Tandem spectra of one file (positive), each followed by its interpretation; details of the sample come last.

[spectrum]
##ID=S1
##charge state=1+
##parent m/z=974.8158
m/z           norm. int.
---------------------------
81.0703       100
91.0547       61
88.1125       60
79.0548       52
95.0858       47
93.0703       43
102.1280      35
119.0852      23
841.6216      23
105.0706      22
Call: Best ion formula, uncertain: C63H108NO6+. Estimated probability 0.83. RT 15.5 min. Energy setting: 40.
Fragment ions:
- 79.0548 C6H7+
- 81.0703 C6H9+
- 91.0547 C7H7+
- 93.0703 C7H9+
- 95.0858 C7H11+
- 105.0706 C8H9+
- 119.0852 C9H11+

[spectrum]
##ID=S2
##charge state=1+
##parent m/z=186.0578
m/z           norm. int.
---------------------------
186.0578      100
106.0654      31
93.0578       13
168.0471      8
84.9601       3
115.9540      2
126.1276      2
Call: Best ion formula, uncertain: C8H12NO2S+. This spectrum alone may not be enough to confirm it. Estimated probability 0.84. RT 16.3 min. Energy setting: 40.
Fragment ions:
- 93.0578 C6H7N+•
- 106.0654 C7H8N+ (loss of CH4O2S)
- 186.0578 C8H12NO2S+ precursor

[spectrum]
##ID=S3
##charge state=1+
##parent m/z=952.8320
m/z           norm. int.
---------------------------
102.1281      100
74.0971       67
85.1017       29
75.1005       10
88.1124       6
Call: Best ion formula, uncertain: C61H110NO6+. Estimated probability 0.69. RT 15.3 min. Energy setting: 40.
Fragment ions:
- 85.1017 C6H13+

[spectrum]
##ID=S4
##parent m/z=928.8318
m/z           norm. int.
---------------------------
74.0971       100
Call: Best ion formula, uncertain: C59H110NO6+. Estimated probability 0.82. RT 15.8 min. Energy setting: 40.

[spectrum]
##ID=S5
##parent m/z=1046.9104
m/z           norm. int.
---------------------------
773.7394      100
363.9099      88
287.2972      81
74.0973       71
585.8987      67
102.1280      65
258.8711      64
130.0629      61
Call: Best ion formula, uncertain: C68H120NO6+. Estimated probability 0.72. RT 16.3 min. Energy setting: 40.
Fragment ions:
- 287.2972 C18H39O2+
- 773.7394 C51H97O4+

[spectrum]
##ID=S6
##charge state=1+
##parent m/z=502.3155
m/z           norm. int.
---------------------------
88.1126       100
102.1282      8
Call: Best ion formula, uncertain: C29H44NO6+. This spectrum alone may not be enough to confirm it. Estimated probability 0.73. RT 15.7 min. Energy setting: 40.

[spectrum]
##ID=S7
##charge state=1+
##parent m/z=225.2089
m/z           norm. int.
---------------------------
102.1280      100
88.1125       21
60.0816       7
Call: By mass alone: 102.1280 C6H16N+, 88.1125 C5H14N+, 60.0816 C3H10N+. RT 16.5 min. Energy setting: 40.

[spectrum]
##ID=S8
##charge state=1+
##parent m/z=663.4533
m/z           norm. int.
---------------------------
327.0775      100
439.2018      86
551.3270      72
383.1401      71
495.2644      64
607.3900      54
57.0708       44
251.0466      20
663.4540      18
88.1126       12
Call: By mass alone: 88.1126 C5H14N+, 57.0708 C4H9+. RT 15.7 min. Energy setting: 40.

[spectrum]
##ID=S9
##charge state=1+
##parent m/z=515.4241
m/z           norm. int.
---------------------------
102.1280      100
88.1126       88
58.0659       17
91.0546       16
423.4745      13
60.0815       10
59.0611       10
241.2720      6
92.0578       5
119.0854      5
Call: By mass alone: 102.1280 C6H16N+, 91.0546 C7H7+, 88.1126 C5H14N+, 60.0815 C3H10N+, 59.0611 C2H7N2+, 58.0659 C3H8N+. Formula candidates: C29H59N2O3S+, score 0.26. RT 16.5 min. Energy setting: 40.

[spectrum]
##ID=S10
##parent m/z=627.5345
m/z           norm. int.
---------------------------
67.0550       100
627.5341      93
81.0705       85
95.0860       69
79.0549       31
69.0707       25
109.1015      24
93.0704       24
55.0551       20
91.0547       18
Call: C41H71O4+; most likely C41H72O5 as [M+H-H2O]+. No structure assigned. Likely class: Glycerolipids. Estimated probability 0.87. RT 15.7 min. Energy setting: 40.
Fragment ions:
- 55.0551 C4H7+
- 67.0550 C5H7+
- 69.0707 C5H9+
- 79.0549 C6H7+
- 81.0705 C6H9+
- 91.0547 C7H7+
- 93.0704 C7H9+
- 95.0860 C7H11+
- 109.1015 C8H13+
- 627.5341 C41H71O4+ precursor

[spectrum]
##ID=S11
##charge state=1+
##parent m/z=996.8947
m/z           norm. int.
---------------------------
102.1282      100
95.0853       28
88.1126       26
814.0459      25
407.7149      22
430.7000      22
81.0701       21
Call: Best ion formula, uncertain: C64H118NO6+. Estimated probability 0.84. RT 16.5 min. Energy setting: 40.
Fragment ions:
- 81.0701 C6H9+
- 95.0853 C7H11+

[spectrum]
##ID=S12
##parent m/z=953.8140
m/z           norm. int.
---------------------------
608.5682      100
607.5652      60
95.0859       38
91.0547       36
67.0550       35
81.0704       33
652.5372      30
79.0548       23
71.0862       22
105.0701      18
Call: By mass alone: 105.0701 C8H9+, 95.0859 C7H11+, 91.0547 C7H7+, 81.0704 C6H9+, 79.0548 C6H7+, 71.0862 C5H11+, 67.0550 C5H7+. The spectrum may be mixed. RT 16.5 min. Energy setting: 40.

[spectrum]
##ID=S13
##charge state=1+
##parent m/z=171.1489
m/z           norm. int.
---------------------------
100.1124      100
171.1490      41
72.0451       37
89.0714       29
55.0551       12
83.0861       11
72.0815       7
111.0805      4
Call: C9H19N2O+; most likely C9H18N2O as [M+H]+. No structure assigned. Estimated probability 0.90. RT 16.3 min. Energy setting: 40.
Fragment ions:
- 55.0551 C4H7+ (loss of C5H12N2O)
- 72.0451 C3H6NO+ (loss of C6H13N)
- 72.0815 C4H10N+ (loss of C5H9NO)
- 83.0861 C6H11+ (loss of C3H8N2O)
- 89.0714 C3H9N2O+ (loss of C6H10)
- 100.1124 C6H14N+ (loss of C3H5NO)
- 111.0805 C7H11O+ (loss of C2H8N2)
- 171.1490 C9H19N2O+ precursor

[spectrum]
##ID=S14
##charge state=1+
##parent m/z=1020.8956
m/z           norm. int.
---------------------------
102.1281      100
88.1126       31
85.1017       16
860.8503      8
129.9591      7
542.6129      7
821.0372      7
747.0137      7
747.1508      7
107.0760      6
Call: By mass alone: 102.1281 C6H16N+, 88.1126 C5H14N+, 85.1017 C6H13+. RT 16.5 min. Energy setting: 40.

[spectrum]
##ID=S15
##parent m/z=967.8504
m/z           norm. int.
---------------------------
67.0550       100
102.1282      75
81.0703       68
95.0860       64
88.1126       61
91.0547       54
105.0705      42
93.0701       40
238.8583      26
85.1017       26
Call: Best ion formula, uncertain: C62H112NO6+. The selected precursor is its M+1 isotope peak. Estimated probability 0.84. RT 16.2 min. Energy setting: 40.

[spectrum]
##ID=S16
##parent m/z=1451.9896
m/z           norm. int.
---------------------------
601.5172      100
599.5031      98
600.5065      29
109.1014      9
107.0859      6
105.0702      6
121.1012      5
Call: Composition C81H145O17P2+; not identified further. Some main peaks are unassigned, so the spectrum may be mixed. RT 15.6 min. Energy setting: 40.

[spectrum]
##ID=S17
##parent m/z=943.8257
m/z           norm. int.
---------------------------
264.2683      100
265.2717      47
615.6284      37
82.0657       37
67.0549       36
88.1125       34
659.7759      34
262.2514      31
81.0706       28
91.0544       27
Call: By mass alone: 91.0544 C7H7+, 88.1125 C5H14N+, 82.0657 C5H8N+, 81.0706 C6H9+, 67.0549 C5H7+. The spectrum may be mixed. RT 16.1 min. Energy setting: 40.

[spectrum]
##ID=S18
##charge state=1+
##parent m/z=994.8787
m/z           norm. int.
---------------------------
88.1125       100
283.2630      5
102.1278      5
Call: Best ion formula, uncertain: C64H116NO6+. Estimated probability 0.50. RT 16.2 min. Energy setting: 40.
Fragment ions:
- 283.2630 C18H35O2+

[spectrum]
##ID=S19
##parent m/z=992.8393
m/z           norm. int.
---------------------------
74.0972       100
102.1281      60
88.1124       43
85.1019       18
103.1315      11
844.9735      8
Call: By mass alone: 102.1281 C6H16N+, 88.1124 C5H14N+, 85.1019 C6H13+, 74.0972 C4H12N+. The spectrum may be mixed. RT 16.0 min. Energy setting: 40.

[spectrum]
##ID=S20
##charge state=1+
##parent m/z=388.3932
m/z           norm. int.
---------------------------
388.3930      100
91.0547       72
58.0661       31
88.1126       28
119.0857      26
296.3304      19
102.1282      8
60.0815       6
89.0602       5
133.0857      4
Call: Likely N-Benzyldimethylstearyl ammonium, CCCCCCCCCCCCCCCCCC[N+](C)(C)Cc1ccccc1 or a close isomer (C27H50N, [M]+). Likely class: Benzene and substituted derivatives. Estimated probability 0.80. RT 16.0 min. Energy setting: 40.
Fragment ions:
- 58.0661 C3H8N+
- 60.0815 C3H10N+
- 88.1126 C5H14N+
- 91.0547 C7H7+
- 102.1282 C6H16N+
- 119.0857 C9H11+
- 296.3304 C20H42N+ (loss of C7H8)
- 388.3930 C27H50N+ precursor
Possible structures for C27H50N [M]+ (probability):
- N-Benzyldimethylstearyl ammonium, CCCCCCCCCCCCCCCCCC[N+](C)(C)Cc1ccccc1, p=0.80
- hexadecyl-dimethyl-(1-phenylpropan-2-yl)azanium, CCCCCCCCCCCCCCCC[N+](C)(C)C(C)Cc1ccccc1, p=0.12
- something else, p=0.08

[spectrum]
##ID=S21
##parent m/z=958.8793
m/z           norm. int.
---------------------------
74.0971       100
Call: Best ion formula, uncertain: C61H116NO6+. Estimated probability 0.60. RT 16.4 min. Energy setting: 40.

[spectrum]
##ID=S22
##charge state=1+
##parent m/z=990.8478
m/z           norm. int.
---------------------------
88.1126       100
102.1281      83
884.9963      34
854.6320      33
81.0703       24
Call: Best ion formula, uncertain: C64H112NO6+. Estimated probability 0.81. RT 16.0 min. Energy setting: 40.
Fragment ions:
- 81.0703 C6H9+

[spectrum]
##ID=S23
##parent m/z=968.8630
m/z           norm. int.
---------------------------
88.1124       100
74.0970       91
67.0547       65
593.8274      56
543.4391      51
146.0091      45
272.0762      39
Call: Best ion formula, uncertain: C62H114NO6+. Estimated probability 0.81. RT 16.2 min. Energy setting: 40.
Fragment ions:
- 67.0547 C5H7+
- 543.4391 C35H59O4+

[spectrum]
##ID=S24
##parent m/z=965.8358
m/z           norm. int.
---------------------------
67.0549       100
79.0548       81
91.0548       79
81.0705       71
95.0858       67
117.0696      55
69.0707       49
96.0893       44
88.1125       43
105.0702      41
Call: Best ion formula, uncertain: C62H110NO6+. The selected precursor is its M+1 isotope peak. Estimated probability 0.85. RT 15.9 min. Energy setting: 40.

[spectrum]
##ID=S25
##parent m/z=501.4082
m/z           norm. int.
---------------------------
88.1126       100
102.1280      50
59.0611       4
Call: Best ion formula, uncertain: C24H57N2O8+. Another ion of the same compound would help confirm this. Estimated probability 0.63. RT 16.5 min. Energy setting: 40.
Fragment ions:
- 59.0611 C2H7N2+
- 88.1126 C5H14N+
- 102.1280 C6H16N+

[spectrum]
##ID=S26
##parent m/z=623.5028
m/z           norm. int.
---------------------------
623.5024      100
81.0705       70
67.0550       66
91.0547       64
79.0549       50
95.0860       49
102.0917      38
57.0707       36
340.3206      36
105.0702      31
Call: By mass alone: 105.0702 C8H9+, 95.0860 C7H11+, 91.0547 C7H7+, 81.0705 C6H9+, 79.0549 C6H7+, 67.0550 C5H7+, 57.0707 C4H9+. RT 15.3 min. Energy setting: 40.

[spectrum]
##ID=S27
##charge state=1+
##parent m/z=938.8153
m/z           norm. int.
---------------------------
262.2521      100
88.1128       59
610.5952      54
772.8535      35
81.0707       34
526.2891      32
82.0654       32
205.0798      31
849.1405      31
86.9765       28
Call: Best ion formula, uncertain: C60H108NO6+. Estimated probability 0.74. RT 15.6 min. Energy setting: 40.
Fragment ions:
- 81.0707 C6H9+
- 262.2521 C18H32N+
- 610.5952 C42H76NO+

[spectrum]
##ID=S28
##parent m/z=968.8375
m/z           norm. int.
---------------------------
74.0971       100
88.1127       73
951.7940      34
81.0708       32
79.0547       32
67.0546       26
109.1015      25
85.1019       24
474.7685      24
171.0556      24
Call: By mass alone: 109.1015 C8H13+, 88.1127 C5H14N+, 85.1019 C6H13+, 81.0708 C6H9+, 79.0547 C6H7+, 74.0971 C4H12N+, 67.0546 C5H7+. The spectrum may be mixed. RT 16.2 min. Energy setting: 40.

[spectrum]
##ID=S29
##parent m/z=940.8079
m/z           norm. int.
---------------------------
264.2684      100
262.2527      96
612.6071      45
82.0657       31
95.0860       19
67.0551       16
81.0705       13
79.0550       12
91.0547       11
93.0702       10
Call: By mass alone: 95.0860 C7H11+, 93.0702 C7H9+, 91.0547 C7H7+, 82.0657 C5H8N+, 81.0705 C6H9+, 79.0550 C6H7+, 67.0551 C5H7+. The spectrum may be mixed. RT 15.9 min. Energy setting: 40.

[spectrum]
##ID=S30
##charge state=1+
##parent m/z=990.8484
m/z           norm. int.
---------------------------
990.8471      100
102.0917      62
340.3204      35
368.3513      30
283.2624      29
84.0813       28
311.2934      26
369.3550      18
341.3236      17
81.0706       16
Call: Best ion formula, uncertain: C64H112NO6+. This scan alone may not settle the call. Estimated probability 0.70. RT 15.7 min. Energy setting: 40.
Fragment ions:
- 81.0706 C6H9+
- 283.2624 C18H35O2+
- 311.2934 C20H39O2+
- 340.3204 C21H42NO2+
- 368.3513 C23H46NO2+
- 369.3550 C27H45+
- 990.8471 C64H112NO6+ precursor

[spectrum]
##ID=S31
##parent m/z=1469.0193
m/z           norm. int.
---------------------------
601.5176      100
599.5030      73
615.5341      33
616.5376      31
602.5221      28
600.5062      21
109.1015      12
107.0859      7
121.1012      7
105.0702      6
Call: Best ion formula, uncertain: C81H148NO17P2+. Another ion of the same compound would help confirm this. Some main peaks are unassigned, so the spectrum may be mixed. RT 15.6 min. Energy setting: 40.

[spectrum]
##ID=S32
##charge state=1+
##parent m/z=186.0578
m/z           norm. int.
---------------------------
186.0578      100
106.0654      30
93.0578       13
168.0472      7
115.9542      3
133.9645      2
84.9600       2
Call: Best ion formula, uncertain: C8H12NO2S+. This spectrum alone may not be enough to confirm it. Estimated probability 0.62. RT 15.5 min. Energy setting: 40.
Fragment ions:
- 93.0578 C6H7N+•
- 106.0654 C7H8N+ (loss of CH4O2S)
- 168.0472 C8H10NOS+ (loss of H2O)
- 186.0578 C8H12NO2S+ precursor

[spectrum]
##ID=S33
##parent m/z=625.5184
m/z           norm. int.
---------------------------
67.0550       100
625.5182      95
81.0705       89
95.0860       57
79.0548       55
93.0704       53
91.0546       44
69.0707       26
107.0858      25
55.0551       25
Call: C41H69O4+; most likely C41H70O5 as [M+H-H2O]+. No structure assigned. Estimated probability 0.89. RT 15.4 min. Energy setting: 40.
Fragment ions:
- 55.0551 C4H7+
- 67.0550 C5H7+
- 69.0707 C5H9+
- 79.0548 C6H7+
- 81.0705 C6H9+
- 91.0546 C7H7+
- 93.0704 C7H9+
- 95.0860 C7H11+
- 107.0858 C8H11+
- 625.5182 C41H69O4+ precursor

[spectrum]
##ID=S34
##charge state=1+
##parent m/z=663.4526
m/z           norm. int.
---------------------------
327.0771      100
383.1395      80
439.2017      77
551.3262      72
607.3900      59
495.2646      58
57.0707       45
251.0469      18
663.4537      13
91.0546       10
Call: Mass differences fit C4H8 to 607.3900. By mass alone: 91.0546 C7H7+, 57.0707 C4H9+. RT 15.3 min. Energy setting: 40.

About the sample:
Species: Mus musculus
Instrument: Thermo Q Exactive Plus Orbitrap
Study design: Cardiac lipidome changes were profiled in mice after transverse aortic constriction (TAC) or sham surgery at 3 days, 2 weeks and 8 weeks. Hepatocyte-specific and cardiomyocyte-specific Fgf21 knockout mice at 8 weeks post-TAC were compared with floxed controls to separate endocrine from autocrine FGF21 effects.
This injection: method: positive ion mode, reversed phase C18; genotype: Fgf21 floxed control (wild type); material: heart; treatment: transverse aortic constriction; time: 2 weeks post-surgery
Title: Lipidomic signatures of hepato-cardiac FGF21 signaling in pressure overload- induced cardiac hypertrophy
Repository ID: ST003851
